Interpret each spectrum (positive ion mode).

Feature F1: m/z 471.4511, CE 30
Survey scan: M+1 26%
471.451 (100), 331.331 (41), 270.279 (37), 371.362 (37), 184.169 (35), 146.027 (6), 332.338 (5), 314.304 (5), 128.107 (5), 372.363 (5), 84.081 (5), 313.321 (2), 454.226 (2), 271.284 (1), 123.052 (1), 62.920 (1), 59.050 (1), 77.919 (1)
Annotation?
Ion C28H59N2O3+, likely [M+H]+ of C28H58N2O3; structure open. RT = 11.4 min

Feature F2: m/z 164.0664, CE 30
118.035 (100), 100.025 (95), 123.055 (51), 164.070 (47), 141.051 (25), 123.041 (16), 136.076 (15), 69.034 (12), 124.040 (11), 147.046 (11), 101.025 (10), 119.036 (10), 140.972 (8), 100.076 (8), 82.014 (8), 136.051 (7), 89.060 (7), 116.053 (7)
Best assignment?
Fragments with one fitting formula: 89.060 C4H9O2+. The spectrum may be mixed. RT = 10.9 min

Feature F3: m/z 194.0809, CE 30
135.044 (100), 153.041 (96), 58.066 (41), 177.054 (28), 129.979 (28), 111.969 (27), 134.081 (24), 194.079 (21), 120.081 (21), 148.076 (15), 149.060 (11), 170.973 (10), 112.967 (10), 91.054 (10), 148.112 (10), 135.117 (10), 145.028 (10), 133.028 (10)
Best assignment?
Composition C10H12NO3+; not identified further. The spectrum may be mixed. RT = 11.1 min

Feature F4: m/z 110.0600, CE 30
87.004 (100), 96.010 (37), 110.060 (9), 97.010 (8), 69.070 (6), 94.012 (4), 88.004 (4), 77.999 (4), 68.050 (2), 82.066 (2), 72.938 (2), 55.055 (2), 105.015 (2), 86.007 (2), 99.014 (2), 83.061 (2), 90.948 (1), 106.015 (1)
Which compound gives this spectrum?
Ion formula probably C6H8NO+. The call may need more than this one scan. Some main peaks are unassigned, so the spectrum may be mixed. The spectrum may be mixed. RT = 11.1 min

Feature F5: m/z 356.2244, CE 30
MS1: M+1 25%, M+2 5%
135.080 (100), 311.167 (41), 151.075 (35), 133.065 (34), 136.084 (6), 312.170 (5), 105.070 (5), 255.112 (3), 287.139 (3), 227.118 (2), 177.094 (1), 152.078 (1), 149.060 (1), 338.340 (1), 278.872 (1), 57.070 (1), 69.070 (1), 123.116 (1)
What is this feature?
Neutral losses: C2H7N to 311.167. Ranked ion formulas (unconfirmed): C19H34NO3S+ (70% of fragment height). If right, neutral C19H33NO3S, [M+H]+. Assuming C19H34NO3S+: main product ions: 311.167 C17H27O3S+, 151.075 C9H11O2+, 135.080 C9H11O+, 133.065 C9H9O+, 105.070 C8H9+. RT = 11.5 min

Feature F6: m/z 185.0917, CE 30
144.065 (100, C6H10NO3+ loss of C2H3N), 98.060 (62, C5H8NO+ loss of C3H5NO2), 185.092 (46, C8H13N2O3+ (precursor)), 117.980 (46), 167.081 (43, C8H11N2O2+ loss of H2O), 140.070 (42, C7H10NO2+ loss of CH3NO), 126.055 (38, C6H8NO2+ loss of C2H5NO), 149.071 (33, C8H9N2O+ loss of 2 H2O), 132.967 (28), 116.972 (22), 84.960 (21), 114.956 (19), 161.969 (17), 85.029 (15, C4H5O2+ loss of C4H8N2O), 137.071 (15, C7H9N2O+ loss of CH4O2), 144.138 (14), 70.066 (14, C4H8N+ loss of C4H5NO3), 140.107 (13)
Best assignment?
Ion formula probably C8H13N2O3+. The spectrum may be mixed. RT = 11.0 min

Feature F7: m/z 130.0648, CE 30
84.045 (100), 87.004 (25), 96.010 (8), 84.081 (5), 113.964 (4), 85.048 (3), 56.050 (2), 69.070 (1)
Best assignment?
Not annotated. The spectrum may be mixed. RT = 11.1 min

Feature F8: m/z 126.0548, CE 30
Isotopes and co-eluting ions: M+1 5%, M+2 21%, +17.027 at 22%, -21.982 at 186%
126.055 (100, C6H8NO2+ (precursor)), 108.044 (66, C6H6NO+ loss of H2O), 84.045 (44, C4H6NO+ loss of C2H2O), 80.050 (27, C5H6N+ loss of CH2O2), 98.060 (23, C5H8NO+ loss of CO), 110.024 (21, C5H4NO2+ loss of CH4), 82.066 (17, C5H8N+ loss of CO2), 86.060 (16), 71.050 (10, C4H7O+ loss of C2HNO), 81.034 (9, C5H5O+ loss of CH3NO), 81.045 (7), 109.040 (7), 70.066 (7, C4H8N+ loss of C2O2), 109.029 (7, C6H5O2+ loss of NH3), 55.018 (7, C3H3O+ loss of C3H5NO), 85.029 (6, C4H5O2+ loss of C2H3N), 81.070 (6), 97.029 (6, C5H5O2+ loss of CH3N)
What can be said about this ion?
Ion C6H8NO2+, likely [M+H]+ of C6H7NO2; structure open. RT = 11.3 min.
Possible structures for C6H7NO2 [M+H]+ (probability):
  4-Aminocatechol, Nc1ccc(O)c(O)c1 13%
  3-aminobenzene-1,2-diol, Nc1cccc(O)c1O 3%
  4-aminobenzene-1,3-diol, Nc1ccc(O)cc1O 3%
  none of these 81%

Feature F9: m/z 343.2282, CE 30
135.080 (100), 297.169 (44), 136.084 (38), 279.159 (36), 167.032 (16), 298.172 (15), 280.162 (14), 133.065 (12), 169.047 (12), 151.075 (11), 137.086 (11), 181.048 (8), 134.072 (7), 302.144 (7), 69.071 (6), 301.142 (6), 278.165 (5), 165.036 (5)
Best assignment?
Fragments with one fitting formula: 135.080 C9H11O+, 69.071 C5H9+. RT = 11.3 min

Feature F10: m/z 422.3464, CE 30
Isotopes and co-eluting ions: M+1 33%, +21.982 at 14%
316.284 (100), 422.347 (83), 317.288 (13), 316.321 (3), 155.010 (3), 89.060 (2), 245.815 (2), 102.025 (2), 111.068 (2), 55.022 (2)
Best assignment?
Ranked ion formulas (unconfirmed): C22H48NO6+ (61% of fragment height). RT = 11.5 min

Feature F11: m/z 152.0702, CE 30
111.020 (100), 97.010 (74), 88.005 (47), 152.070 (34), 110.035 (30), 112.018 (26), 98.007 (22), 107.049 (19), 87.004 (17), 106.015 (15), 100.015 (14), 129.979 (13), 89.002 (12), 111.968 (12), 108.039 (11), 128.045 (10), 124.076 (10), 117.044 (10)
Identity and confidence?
Ion C8H10NO2+, likely [M+H]+ of C8H9NO2; structure open. Some main peaks are unassigned, so the spectrum may be mixed. The spectrum may be mixed. RT = 11.1 min

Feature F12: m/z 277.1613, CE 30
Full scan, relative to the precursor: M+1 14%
135.080 (100, C9H11O+ loss of C8H14S), 165.037 (72, C9H9OS+ loss of C8H16), 133.065 (51, C9H9O+ loss of C8H16S), 151.075 (33), 69.071 (22, C5H9+), 105.070 (21, C8H9+ loss of C9H16OS), 179.052 (19, C10H11OS+ loss of C7H14), 214.070 (12), 57.071 (10, C4H9+), 71.086 (9, C5H11+), 87.027 (7, C4H7S+ loss of C13H18O), 167.052 (7, C9H11OS+ loss of C8H14), 259.092 (6), 143.089 (6, C8H15S+ loss of C9H10O), 160.060 (5), 136.084 (4), 166.040 (4), 55.055 (4)
What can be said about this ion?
Ion formula probably C17H25OS+. Another ion of the same compound would help confirm this. RT = 11.3 min

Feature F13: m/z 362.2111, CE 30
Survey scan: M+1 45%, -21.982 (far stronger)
156.054 (100), 317.154 (70, C17H26NaO2S+ loss of C2H7N), 205.029 (11, C9H10NaO2S+ loss of C10H23N), 200.104 (10, C11H15NNaO+ loss of C8H18OS), 318.157 (9), 184.089 (7), 188.044 (6), 174.065 (6), 197.081 (5), 157.058 (4), 178.121 (1), 317.115 (1), 317.192 (1)
Annotation?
Ion formula probably C19H33NNaO2S+. Another ion of the same compound would help confirm this. RT = 11.1 min

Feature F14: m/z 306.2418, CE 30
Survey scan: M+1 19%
219.174 (100, C15H23O+ loss of C4H9NO), 220.177 (10), 88.076 (5, C4H10NO+)
What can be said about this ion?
Composition C19H32NO2+; not identified further. Likely class: Benzene and substituted derivatives. RT = 11.4 min

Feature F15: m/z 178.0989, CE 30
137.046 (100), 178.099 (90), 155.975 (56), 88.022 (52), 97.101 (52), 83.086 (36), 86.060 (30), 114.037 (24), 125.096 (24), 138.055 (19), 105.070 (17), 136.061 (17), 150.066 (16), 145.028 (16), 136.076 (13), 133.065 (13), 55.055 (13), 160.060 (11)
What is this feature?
Ion formula probably C8H17ClNO+. The call may need more than this one scan. The spectrum may be mixed. RT = 11.4 min

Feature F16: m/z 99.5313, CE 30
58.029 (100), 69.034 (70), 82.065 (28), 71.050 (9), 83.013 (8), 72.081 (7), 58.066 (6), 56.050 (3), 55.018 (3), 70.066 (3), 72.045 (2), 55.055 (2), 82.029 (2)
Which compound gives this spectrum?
Not annotated. The spectrum may be mixed. RT = 11.0 min

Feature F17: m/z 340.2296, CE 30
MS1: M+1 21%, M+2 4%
178.122 (100, C11H16NO+ loss of C8H18OS), 179.126 (7), 135.080 (1), 133.064 (1)
Best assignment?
Ion C19H34NO2S+, likely [M+H]+ of C19H33NO2S; structure open. A better scan would help confirm this. RT = 11.1 min

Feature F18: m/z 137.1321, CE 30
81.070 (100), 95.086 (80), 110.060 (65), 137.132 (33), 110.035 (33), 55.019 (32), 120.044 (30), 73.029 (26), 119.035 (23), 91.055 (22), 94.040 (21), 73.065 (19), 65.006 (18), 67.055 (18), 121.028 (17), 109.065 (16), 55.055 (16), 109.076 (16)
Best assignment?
Composition C10H17+; not identified further. The spectrum may be mixed. RT = 11.1 min

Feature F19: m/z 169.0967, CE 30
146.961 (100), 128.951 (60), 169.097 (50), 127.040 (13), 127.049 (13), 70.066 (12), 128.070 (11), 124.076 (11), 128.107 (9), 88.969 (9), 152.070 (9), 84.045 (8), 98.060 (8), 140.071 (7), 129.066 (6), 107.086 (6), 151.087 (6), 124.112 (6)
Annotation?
Ion formula probably C8H13N2O2+. Some main peaks are unassigned, so the spectrum may be mixed. The spectrum may be mixed. RT = 11.0 min

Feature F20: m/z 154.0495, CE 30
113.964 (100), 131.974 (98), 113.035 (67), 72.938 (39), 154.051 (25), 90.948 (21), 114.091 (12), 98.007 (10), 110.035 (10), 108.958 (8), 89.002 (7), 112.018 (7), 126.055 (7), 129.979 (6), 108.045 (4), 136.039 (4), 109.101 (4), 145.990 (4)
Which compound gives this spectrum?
Ion formula probably C7H8NO3+. Some main peaks are unassigned, so the spectrum may be mixed. The spectrum may be mixed. RT = 11.0 min

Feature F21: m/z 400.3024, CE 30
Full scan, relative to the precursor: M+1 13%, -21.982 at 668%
400.302 (100, C20H43NNaO5+ (precursor)), 57.071 (2, C4H9+), 129.054 (2, C6H9O3+), 228.754 (2), 352.109 (2), 65.994 (1)
What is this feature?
[M+Na]+ of C20H43NO5; a weak lead is CCCCCCCCCCN(CCOCCO)CCOCCOCCO or something close to it. Likely class: Organonitrogen compounds. Another ion of the same compound would help confirm this. RT = 11.5 min

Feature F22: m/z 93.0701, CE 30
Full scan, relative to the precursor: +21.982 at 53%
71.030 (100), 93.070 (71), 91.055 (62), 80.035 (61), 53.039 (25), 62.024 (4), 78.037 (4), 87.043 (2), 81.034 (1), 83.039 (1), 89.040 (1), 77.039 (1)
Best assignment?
Ion formula probably C7H9+. Possibly formed in the source. Some main peaks are unassigned, so the spectrum may be mixed. RT = 11.1 min

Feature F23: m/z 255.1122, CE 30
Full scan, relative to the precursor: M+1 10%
255.112 (100, C15H15N2O2+ (precursor)), 227.118 (79, C14H15N2O+ loss of CO), 240.088 (47), 227.081 (26, C13H11N2O2+ loss of C2H4), 210.091 (21, C14H12NO+ loss of CH3NO), 182.096 (18, C13H12N+ loss of C2H3NO2), 228.101 (18, C14H14NO2+ loss of HCN), 162.055 (14, C9H8NO2+ loss of C6H7N), 81.071 (7, C6H9+ loss of C9H6N2O2), 212.092 (7), 83.086 (6), 209.107 (6, C14H13N2+ loss of CH2O2), 199.125 (6), 228.122 (5), 57.071 (5, C4H9+ loss of C11H6N2O2), 119.994 (5), 125.097 (5), 121.102 (4)
Annotation?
Ion C15H15N2O2+, likely [M+H]+ of C15H14N2O2; structure open. RT = 10.9 min

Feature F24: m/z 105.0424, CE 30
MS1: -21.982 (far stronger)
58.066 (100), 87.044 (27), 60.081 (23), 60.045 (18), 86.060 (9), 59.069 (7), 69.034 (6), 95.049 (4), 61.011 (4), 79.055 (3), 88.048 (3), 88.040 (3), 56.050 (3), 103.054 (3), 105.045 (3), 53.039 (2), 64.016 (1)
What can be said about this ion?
Fragments with one fitting formula: 60.045 C2H6NO+. RT = 11.0 min

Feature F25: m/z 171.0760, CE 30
130.050 (100, C5H8NO3+ loss of C2H3N), 84.045 (60, C4H6NO+ loss of C3H5NO2), 89.071 (30, C3H9N2O+ loss of C4H2O2), 72.045 (13, C3H6NO+ loss of C4H5NO2), 148.977 (12), 131.053 (4), 83.086 (4), 148.018 (3), 125.961 (3), 146.961 (2), 130.966 (2), 85.048 (2), 128.951 (1), 171.076 (1, C7H11N2O3+ (precursor)), 109.101 (1), 129.066 (1), 55.055 (1), 130.086 (1)
What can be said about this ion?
[M+H-H2O]+ of C7H12N2O4; best candidate, uncertain: Aceglutamide, CC(=O)NC(CCC(N)=O)C(=O)O. The spectrum may be mixed. RT = 11.4 min.
Possible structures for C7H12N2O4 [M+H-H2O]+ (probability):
  Aceglutamide, CC(=O)NC(CCC(N)=O)C(=O)O 55%
  none of these 45%

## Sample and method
Organism: Mus musculus
Mass spectrometer: Thermo Q Exactive Orbitrap
Sample metadata: time: day 21 after surgery; strain: C57BL/6; material: kidney; method: positive mode; treatment: unilateral ischemia-reperfusion (UIR); fg-4592(10 mg/kg): 10
Project: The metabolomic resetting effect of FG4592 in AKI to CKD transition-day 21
